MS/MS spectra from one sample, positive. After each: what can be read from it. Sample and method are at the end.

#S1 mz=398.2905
{"mz_array": [79.054, 81.070, 91.054, 93.070, 105.070, 117.070, 119.086, 129.070, 131.086, 133.101, 141.070, 143.086, 145.101, 147.117, 157.101, 159.117, 169.101, 171.117, 183.117, 187.112, 201.127, 219.138], "intensity_array": [33, 47, 60, 43, 71, 48, 58, 34, 54, 30, 30, 39, 65, 100, 42, 50, 44, 33, 55, 48, 38, 42], "ion": ["C6H7+", "C6H9+", "C7H7+", "C7H9+", "C8H9+", "C9H9+", "C9H11+", "C10H9+", "C10H11+", "C10H13+", "C11H9+", "C11H11+", "C11H13+", "C11H15+", "C12H13+", "C12H15+", "C13H13+", "C13H15+", "C14H15+", "C13H15O+", "C14H17O+", ""]}
What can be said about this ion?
C22H40NO5+; most likely C22H36O5 as [M+NH4]+. No structure assigned. (p = 0.79). RT = 9.6 min

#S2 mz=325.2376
{"mz_array": [81.070, 85.101, 93.070, 95.086, 107.086, 109.065, 109.101, 113.096, 119.086, 121.101, 133.101, 141.127, 145.101, 155.107, 171.117, 209.117, 223.206, 229.159, 237.111, 265.076, 279.197, 293.070], "intensity_array": [44, 18, 18, 28, 29, 23, 16, 19, 18, 25, 19, 57, 18, 100, 17, 37, 37, 23, 29, 18, 21, 36], "ion": ["C6H9+", "C6H13+", "C7H9+", "C7H11+", "C8H11+", "C7H9O+", "C8H13+", "C7H13O+", "C9H11+", "C9H13+", "C10H13+", "C9H17O+", "C11H13+", "C9H15O2+", "C13H15+", "C12H17O3+", "C15H27O+", "C16H21O+ loss of C3H12O3", "", "", "C17H27O3+ loss of C2H6O", ""]}
Identity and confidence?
Best ion formula, uncertain: C19H33O4+. (p = 0.88). RT = 9.7 min

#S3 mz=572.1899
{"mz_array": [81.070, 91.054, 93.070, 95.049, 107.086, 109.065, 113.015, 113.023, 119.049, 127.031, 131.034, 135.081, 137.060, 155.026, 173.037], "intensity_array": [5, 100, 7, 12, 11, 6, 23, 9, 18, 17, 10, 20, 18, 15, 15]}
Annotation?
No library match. Ranked ion formulas (unconfirmed): C25H35NO12P+, score 0.29. Low-mass fragments fit 137.060 C8H9O2+, 135.081 C9H11O+, 131.034 C5H7O4+, 113.023 C5H5O3+, 109.065 C7H9O+, 107.086 C8H11+, 95.049 C6H7O+, 93.070 C7H9+, 91.054 C7H7+. RT = 9.9 min

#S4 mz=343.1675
{"mz_array": [93.070, 95.086, 101.060, 107.086, 109.101, 119.086, 121.101, 133.101, 135.081, 145.101, 149.096, 159.117, 179.107, 187.112, 205.123, 233.117, 243.175, 261.185, 271.170, 289.180, 297.161, 325.155], "intensity_array": [24, 26, 32, 100, 31, 28, 70, 26, 40, 25, 77, 46, 24, 76, 57, 40, 64, 22, 75, 25, 31, 44], "ion": ["C7H9+", "C7H11+", "C5H9O2+", "C8H11+", "C8H13+", "C9H11+", "C9H13+", "C10H13+", "C9H11O+", "C11H13+", "C10H13O+", "C12H15+", "C11H15O2+", "C13H15O+", "C13H17O2+", "", "C17H23O+ loss of CH5ClO3", "C17H25O2+ loss of CH3ClO2", "C18H23O2+ loss of H5ClO2", "C18H25O3+ loss of H3ClO", "", ""]}
Annotation?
Best ion formula, uncertain: C18H28ClO4+. This ion alone may not settle the call. (p = 0.88). RT = 9.9 min

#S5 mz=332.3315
{"mz_array": [81.070, 91.054, 93.070, 95.086, 105.070, 109.101, 117.070, 119.086, 121.065, 136.112, 145.101, 149.060, 153.091, 167.071, 181.086, 195.066, 199.097, 212.237, 255.158, 283.154, 315.195, 332.332], "intensity_array": [6, 17, 9, 7, 6, 5, 6, 100, 11, 5, 6, 38, 12, 8, 14, 9, 17, 20, 8, 6, 8, 76], "ion": ["C6H9+", "C7H7+", "C7H9+", "C7H11+", "C8H9+", "C8H13+", "C9H9+", "C9H11+", "", "C9H14N+", "C11H13+", "", "", "", "", "", "", "C14H30N+", "", "", "", "C23H42N+ precursor"]}
What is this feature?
Best ion formula, uncertain: C23H42N+. (p = 0.72). RT = 10.0 min

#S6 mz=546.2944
{"mz_array": [81.070, 83.086, 85.101, 95.086, 97.101, 109.101, 111.117, 123.117, 137.133, 211.206, 229.216, 285.243, 303.253], "intensity_array": [10, 4, 8, 18, 6, 11, 5, 7, 4, 22, 6, 100, 12], "ion": ["C6H9+", "C6H11+", "C6H13+", "C7H11+", "C7H13+", "C8H13+", "C8H15+", "C9H15+", "C10H17+", "C14H27O+", "C14H29O2+", "C17H33O3+", "C17H35O4+"]}
Best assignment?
Tentatively the lipid SQMG 14:0 (C23H44O11S, [M+NH4]+). (p = 0.67). RT = 10.0 min

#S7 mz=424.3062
{"mz_array": [79.055, 81.070, 91.054, 93.070, 95.086, 105.070, 107.086, 117.070, 119.086, 129.070, 131.086, 133.101, 141.070, 143.086, 145.101, 147.081, 157.101, 159.117, 169.101, 183.117, 187.112, 406.309], "intensity_array": [19, 22, 27, 24, 17, 22, 18, 29, 31, 18, 30, 19, 19, 23, 31, 24, 17, 20, 34, 17, 22, 100], "ion": ["C6H7+", "C6H9+", "C7H7+", "C7H9+", "C7H11+", "C8H9+", "C8H11+", "C9H9+", "C9H11+", "C10H9+", "C10H11+", "C10H13+", "C11H9+", "C11H11+", "C11H13+", "C10H11O+", "C12H13+", "C12H15+", "C13H13+", "C14H15+", "C13H15O+", ""]}
Which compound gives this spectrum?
C24H42NO5+; most likely C24H38O5 as [M+NH4]+. No structure assigned. (p = 0.93). RT = 10.1 min

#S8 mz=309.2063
{"mz_array": [79.054, 81.070, 85.029, 91.054, 93.070, 97.065, 105.070, 107.086, 117.070, 119.086, 123.081, 129.070, 131.086, 143.086, 165.091, 169.101, 171.117, 185.133, 195.117, 213.128, 245.154, 291.196], "intensity_array": [21, 22, 21, 26, 29, 29, 39, 21, 36, 30, 20, 26, 32, 32, 34, 28, 100, 53, 27, 28, 28, 29], "ion": ["C6H7+", "C6H9+", "C4H5O2+", "C7H7+", "C7H9+", "C6H9O+", "C8H9+", "C8H11+", "C9H9+", "C9H11+", "C8H11O+", "C10H9+", "C10H11+", "C11H11+", "C10H13O2+", "C13H13+", "", "", "C15H15+", "C15H17O+ loss of C3H12O3", "C16H21O2+ loss of C2H8O2", "C18H27O3+ loss of H2O"]}
Which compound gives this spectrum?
Composition C18H29O4+; not identified further. (p = 0.99). RT = 10.2 min

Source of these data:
Source given for the study: Ocean Environmental Samples
MS platform: Q Exactive
Method: Q Exactive
Data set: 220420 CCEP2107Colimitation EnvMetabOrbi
